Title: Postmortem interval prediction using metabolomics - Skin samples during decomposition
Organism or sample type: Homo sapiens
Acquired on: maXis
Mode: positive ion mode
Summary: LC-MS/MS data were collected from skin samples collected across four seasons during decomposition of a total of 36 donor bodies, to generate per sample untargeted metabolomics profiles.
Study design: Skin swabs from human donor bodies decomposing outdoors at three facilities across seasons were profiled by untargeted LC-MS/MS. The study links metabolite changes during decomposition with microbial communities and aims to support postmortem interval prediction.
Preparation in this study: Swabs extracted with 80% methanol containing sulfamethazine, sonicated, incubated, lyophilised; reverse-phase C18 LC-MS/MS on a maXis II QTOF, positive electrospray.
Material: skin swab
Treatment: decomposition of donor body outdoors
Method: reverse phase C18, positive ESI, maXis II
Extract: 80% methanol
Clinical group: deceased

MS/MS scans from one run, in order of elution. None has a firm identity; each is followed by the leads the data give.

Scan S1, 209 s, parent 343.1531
93.0723:2% 99.0436:3% 105.0304:20% 106.0316:3% 107.0796:3% 121.0969:3% 163.0742:100% [C10H11O2+] 164.0595:5% 164.0831:15% 181.0336:3% 181.0535:2% 183.0983:2% 217.0614:3% 217.1548:2% 223.1252:3% 271.1460:3% 283.0148:2% 289.1806:3% 291.1942:2% 308.1976:2% 327.1791:3% 341.1968:3%
Identity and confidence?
[M+H]+ of C20H22O5; best candidate, uncertain: Di(propylene glycol) dibenzoate, CC(COCC(C)OC(=O)c1ccccc1)OC(=O)c1ccccc1. A better scan would help confirm this.
Possible structures for C20H22O5 [M+H]+ (probability): Di(propylene glycol) dibenzoate, CC(COCC(C)OC(=O)c1ccccc1)OC(=O)c1ccccc1 (50%) | 2-(2-benzoyloxypropoxy)propyl benzoate, CC(COC(=O)c1ccccc1)OCC(C)OC(=O)c1ccccc1 (8%) | 3-(3-benzoyloxypropoxy)propyl benzoate, O=C(OCCCOCCCOC(=O)c1ccccc1)c1ccccc1 (6%) | none of these (36%)

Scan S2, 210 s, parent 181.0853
99.0349:5% 100.0828:4% 104.9973:4% 105.0336:86% [C7H5O+ loss of C3H8O2] 106.0273:3% 109.0758:4% 111.0767:3% 122.9816:4% 123.0082:4% 123.0447:100% [C7H7O2+ loss of C3H6O] 123.0782:8% 124.0302:4% 124.0484:6% 133.0823:4% 135.0797:4% [C9H11O+ loss of CH2O2] 142.9706:3% 163.0494:3% 163.0653:2% 163.0873:4% 163.1411:4% 164.0739:9% 181.0840:18% [C10H13O3+ (precursor)]
Annotation?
Ion C10H13O3+, likely [M+H]+ of C10H12O3; structure open.
Possible structures for C10H12O3 [M+H]+ (probability): 2-hydroxypropyl benzoate, CC(O)COC(=O)c1ccccc1 (17%) | 1-hydroxypropan-2-yl benzoate, CC(CO)OC(=O)c1ccccc1 (10%) | CCC1OC1c1ccc(=O)oc1C (4%) | none of these (69%)

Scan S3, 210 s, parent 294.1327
84.0477:21% 85.0842:6% 99.0423:9% [C3H8NaO2+] 99.0587:6% 105.0292:7% 149.0592:60% 150.0679:13% 162.1055:8% 162.1270:6% 177.1444:6% 207.1012:5% 211.0974:100% [C11H15O4+ loss of C2H6NNaO] 212.1028:10% 213.8430:6% 227.1827:7% 249.2135:6% 253.9838:6% 259.1666:9% 275.1482:9% 276.1138:6% 285.0577:10% 294.1362:8%
Best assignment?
Ion formula probably C13H21NNaO5+. Another ion of the same compound would help confirm this.

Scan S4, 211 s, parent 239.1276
99.0449:11% [C5H7O2+] 99.1219:10% 105.0226:11% 105.0291:13% 107.0552:11% 109.1017:7% [C8H13+] 113.0582:8% [C6H9O2+] 117.0934:11% 149.0631:16% 163.0762:100% [C10H11O2+ loss of C3H8O2] 164.0664:15% 164.0835:11% 165.1284:8% [C11H17O+ loss of C2H2O3] 171.1377:12% 187.1558:14% 192.0567:12% 207.0690:9% 211.0341:11% 221.1565:17% 223.0960:10% [C12H15O4+ loss of CH4] 223.1403:10% 230.1046:8%
What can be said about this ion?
Ion C13H19O4+, likely [M+H]+ of C13H18O4; structure open.
Possible structures for C13H18O4 [M+H]+ (probability): 1-(2-hydroxypropoxy)propan-2-yl benzoate, CC(O)COCC(C)OC(=O)c1ccccc1 (20%) | 1-(1-hydroxypropan-2-yloxy)propan-2-yl benzoate, CC(CO)OCC(C)OC(=O)c1ccccc1 (4%) | none of these (76%)

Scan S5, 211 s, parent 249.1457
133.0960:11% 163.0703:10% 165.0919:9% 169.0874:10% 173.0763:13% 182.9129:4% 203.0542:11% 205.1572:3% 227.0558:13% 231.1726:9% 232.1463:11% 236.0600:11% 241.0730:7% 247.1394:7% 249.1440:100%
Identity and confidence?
Mass differences fit CO2 to 205.1572. Fragments with one fitting formula: 133.0960 C5H13N2O2+.

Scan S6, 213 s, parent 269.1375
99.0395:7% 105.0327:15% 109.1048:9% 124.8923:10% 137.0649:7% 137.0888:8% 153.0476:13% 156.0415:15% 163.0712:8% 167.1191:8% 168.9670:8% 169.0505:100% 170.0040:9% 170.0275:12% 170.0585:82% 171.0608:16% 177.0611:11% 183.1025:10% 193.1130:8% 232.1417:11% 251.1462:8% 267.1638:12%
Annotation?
Tentative formulas, best first: C14H21O5+ 0.22.

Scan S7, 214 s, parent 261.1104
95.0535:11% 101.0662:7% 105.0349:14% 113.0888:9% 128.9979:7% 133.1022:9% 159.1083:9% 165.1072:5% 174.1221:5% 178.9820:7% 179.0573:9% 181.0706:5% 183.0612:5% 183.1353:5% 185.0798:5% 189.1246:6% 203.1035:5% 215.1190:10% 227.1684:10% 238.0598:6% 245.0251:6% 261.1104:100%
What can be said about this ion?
Ion formula C13H18NaO4+; adduct and structure open. Another ion of the same compound would help confirm this.

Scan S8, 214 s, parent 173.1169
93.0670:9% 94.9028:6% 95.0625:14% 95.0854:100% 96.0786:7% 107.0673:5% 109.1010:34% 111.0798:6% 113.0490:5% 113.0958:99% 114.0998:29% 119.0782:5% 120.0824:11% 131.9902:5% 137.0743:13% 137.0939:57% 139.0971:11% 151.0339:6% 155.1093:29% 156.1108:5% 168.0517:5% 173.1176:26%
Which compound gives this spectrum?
Mass differences fit C2H4O2 to 113.0958, CH2O2 + H2O to 109.1010.
